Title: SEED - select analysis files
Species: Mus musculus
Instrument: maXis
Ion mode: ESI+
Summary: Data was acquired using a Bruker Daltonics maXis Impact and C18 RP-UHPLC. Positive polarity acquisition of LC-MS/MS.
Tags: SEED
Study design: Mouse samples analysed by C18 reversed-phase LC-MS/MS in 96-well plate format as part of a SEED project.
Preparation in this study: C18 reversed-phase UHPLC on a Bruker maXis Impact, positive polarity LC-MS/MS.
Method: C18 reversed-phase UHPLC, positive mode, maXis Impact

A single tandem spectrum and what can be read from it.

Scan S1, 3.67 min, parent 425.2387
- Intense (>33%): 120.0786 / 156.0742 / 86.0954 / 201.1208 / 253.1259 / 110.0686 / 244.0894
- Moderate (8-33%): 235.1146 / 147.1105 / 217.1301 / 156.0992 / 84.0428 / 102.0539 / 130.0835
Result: Best ion formula, uncertain: C20H33N4O6+. This ion alone may not settle the call. Confidence 0.68.
Peak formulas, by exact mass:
  m/z 86.0954 C5H12N+
  m/z 102.0539 C4H8NO2+
